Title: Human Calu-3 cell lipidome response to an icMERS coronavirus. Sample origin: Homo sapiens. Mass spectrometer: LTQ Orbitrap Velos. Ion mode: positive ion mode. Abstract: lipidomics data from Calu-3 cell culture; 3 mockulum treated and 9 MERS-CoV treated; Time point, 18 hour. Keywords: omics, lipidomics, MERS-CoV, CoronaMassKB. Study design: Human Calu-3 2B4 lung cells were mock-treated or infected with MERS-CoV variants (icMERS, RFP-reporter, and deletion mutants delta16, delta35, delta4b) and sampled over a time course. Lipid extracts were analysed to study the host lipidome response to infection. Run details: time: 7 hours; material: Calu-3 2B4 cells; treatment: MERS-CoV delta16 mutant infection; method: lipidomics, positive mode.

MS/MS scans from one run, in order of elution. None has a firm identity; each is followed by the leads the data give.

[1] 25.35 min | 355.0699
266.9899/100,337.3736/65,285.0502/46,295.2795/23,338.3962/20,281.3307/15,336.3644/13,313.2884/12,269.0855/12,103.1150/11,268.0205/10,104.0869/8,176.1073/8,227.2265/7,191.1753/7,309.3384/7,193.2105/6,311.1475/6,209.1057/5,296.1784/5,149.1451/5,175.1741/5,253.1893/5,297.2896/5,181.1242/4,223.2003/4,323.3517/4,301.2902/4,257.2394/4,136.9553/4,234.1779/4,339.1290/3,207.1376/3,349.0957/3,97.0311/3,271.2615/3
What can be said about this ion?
Likely siloxane background ion. A better scan would help confirm this.

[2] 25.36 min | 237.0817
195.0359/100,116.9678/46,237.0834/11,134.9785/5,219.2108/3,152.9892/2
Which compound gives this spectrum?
Probably not a sample metabolite as such: calcium adduct ion, CaC8H21O3S+.

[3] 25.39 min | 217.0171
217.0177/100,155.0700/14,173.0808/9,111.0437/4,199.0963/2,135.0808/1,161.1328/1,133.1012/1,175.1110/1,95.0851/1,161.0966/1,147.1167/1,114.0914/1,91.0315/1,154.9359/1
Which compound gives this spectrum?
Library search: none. No formula scored well. Small ions: 111.0437 C6H7O2+.

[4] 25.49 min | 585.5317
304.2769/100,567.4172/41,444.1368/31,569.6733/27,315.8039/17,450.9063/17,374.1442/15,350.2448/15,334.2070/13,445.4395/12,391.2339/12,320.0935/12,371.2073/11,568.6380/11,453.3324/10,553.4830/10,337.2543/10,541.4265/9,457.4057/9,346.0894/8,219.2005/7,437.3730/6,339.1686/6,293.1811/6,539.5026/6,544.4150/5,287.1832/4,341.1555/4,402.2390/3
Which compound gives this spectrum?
The ion is C36H70N2NaO2+. Another ion of the same compound would help confirm this. Some main peaks are unassigned, so the spectrum may be mixed.

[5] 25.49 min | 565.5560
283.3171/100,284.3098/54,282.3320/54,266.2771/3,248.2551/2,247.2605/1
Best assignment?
Tentative composition C36H71N2O2+. What was isolated is the M+2 isotope of that ion.

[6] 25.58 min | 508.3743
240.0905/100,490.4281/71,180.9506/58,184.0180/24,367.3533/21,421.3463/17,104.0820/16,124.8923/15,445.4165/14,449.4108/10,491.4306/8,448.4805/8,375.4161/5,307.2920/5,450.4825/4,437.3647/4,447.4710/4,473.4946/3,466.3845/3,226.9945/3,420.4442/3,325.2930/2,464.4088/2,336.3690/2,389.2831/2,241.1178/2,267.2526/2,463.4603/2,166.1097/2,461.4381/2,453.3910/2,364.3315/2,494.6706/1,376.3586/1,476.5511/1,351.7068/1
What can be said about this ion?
Tentative composition C26H55NO6P+.

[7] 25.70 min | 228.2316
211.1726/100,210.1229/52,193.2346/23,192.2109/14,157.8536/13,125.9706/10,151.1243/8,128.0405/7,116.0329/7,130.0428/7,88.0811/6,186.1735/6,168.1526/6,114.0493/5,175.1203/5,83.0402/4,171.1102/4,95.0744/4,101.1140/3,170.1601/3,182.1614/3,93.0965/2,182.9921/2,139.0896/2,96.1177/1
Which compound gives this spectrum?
Tentative composition C14H30NO+. Some main peaks are unassigned, so the spectrum may be mixed.

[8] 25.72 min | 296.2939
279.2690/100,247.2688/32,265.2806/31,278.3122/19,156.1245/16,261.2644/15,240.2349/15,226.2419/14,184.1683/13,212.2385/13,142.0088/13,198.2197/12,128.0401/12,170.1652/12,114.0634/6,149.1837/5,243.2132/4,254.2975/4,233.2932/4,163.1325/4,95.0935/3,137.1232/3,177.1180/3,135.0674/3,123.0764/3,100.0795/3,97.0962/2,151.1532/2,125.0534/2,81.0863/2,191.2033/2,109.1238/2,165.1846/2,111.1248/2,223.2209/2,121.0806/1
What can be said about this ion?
Tentative composition C19H38NO+. Some main peaks are unassigned, so the spectrum may be mixed.

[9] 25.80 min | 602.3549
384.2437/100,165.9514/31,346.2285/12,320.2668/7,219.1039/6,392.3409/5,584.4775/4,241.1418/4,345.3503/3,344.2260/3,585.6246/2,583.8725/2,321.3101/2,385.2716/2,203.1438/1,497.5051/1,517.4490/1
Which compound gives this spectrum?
Likely Cn1c(=O)n(Cc2cc(C(C)(C)C)c(O)c(C(C)(C)C)c2)c(=O)n(Cc2cc(C(C)(C)C)c(O)c(C(C)(C)C)c2)c1=O (C34H49N3O5, [M+Na]+). Class: Benzene and substituted derivatives. A better scan would help confirm this.
Annotated peaks: 320.2668: C17H35N3NaO+; 384.2437: C26H30N3+
Chance of each structure for C34H49N3O5 [M+Na]+: Cn1c(=O)n(Cc2cc(C(C)(C)C)c(O)c(C(C)(C)C)c2)c(=O)n(Cc2cc(C(C)(C)C)c(O)c(C(C)(C)C)c2)c1=O: 73%; other: 27%

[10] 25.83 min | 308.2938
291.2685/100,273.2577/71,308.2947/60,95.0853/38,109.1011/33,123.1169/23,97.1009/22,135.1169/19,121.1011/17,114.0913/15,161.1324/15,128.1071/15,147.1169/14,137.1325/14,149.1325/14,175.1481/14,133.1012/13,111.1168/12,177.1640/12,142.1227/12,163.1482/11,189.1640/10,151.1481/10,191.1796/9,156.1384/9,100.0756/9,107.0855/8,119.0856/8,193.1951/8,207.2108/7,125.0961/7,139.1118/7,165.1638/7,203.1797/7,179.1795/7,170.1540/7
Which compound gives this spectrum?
Likely the lipid FA 20:2 amide (C20H37NO, [M+H]+).
Annotated peaks: 95.0853: C7H11+; 97.1009: C7H13+; 100.0756: C5H10NO+; 107.0855: C8H11+; 109.1011: C8H13+; 111.1168: C8H15+; 114.0913: C6H12NO+; 119.0856: C9H11+; 121.1011: C9H13+; 123.1169: C9H15+; 125.0961: C8H13O+; 128.1071: C7H14NO+; 133.1012: C10H13+; 135.1169: C10H15+; 137.1325: C10H17+; 139.1118: C9H15O+; 142.1227: C8H16NO+; 147.1169: C11H15+; 149.1325: C11H17+; 151.1481: C11H19+; 156.1384: C9H18NO+; 161.1324: C12H17+; 163.1482: C12H19+; 165.1638: C12H21+; 170.1540: C10H20NO+; 177.1640: C13H21+; 179.1795: C13H23+; 191.1796: C14H23+; 193.1951: C14H25+; 207.2108: C15H27+; 273.2577: C20H33+ (loss of H2O + NH3); 291.2685: C20H35O+ (loss of NH3); 308.2947: C20H38NO+ precursor

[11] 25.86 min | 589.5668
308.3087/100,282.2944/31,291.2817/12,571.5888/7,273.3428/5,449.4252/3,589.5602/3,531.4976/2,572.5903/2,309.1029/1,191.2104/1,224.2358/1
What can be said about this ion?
Tentative composition C38H73N2O2+. A better scan would help confirm this.

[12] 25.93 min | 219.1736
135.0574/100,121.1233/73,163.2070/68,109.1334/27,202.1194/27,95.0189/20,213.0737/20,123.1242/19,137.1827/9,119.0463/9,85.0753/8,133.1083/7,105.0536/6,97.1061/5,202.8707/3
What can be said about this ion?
Tentative composition C15H23O+. A better scan would help confirm this. Some main peaks are unassigned, so the spectrum may be mixed.

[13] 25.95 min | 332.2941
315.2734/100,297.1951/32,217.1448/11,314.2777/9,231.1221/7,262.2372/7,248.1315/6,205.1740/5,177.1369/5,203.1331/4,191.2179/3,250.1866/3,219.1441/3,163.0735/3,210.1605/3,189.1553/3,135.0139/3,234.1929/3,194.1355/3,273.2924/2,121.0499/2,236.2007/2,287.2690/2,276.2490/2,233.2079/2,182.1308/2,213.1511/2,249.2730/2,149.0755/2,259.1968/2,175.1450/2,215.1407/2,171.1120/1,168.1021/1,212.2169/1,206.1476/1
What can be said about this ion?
The ion is C22H38NO+. A better scan would help confirm this. Some main peaks are unassigned, so the spectrum may be mixed.

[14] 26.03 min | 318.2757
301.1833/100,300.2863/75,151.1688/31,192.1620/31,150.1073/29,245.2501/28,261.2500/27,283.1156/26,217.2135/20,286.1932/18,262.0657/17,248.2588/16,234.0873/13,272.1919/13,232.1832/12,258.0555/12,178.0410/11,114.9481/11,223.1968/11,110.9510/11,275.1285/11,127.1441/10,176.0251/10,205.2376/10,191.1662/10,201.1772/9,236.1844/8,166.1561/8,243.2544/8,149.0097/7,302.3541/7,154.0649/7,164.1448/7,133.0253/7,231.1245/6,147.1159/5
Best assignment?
Tentative composition C19H37NNaO+. Another ion of the same compound would help confirm this. Some main peaks are unassigned, so the spectrum may be mixed.

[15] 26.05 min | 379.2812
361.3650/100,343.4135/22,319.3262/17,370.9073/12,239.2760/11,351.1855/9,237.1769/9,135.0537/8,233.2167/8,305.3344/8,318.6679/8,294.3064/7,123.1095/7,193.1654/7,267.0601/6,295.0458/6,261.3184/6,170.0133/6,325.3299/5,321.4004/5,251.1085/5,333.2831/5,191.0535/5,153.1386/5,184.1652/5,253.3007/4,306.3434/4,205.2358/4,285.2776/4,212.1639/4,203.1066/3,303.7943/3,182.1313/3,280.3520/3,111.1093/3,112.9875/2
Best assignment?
Tentative composition C21H40NaO4+. Another ion of the same compound would help confirm this. Some main peaks are unassigned, so the spectrum may be mixed.

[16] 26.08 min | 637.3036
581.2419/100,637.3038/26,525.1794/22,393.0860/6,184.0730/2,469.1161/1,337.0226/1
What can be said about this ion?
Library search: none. Tentative formulas, best first: C33H49O10S+ (score 0.16, explains 100%). Neutral losses: C4H8 to 581.2419.
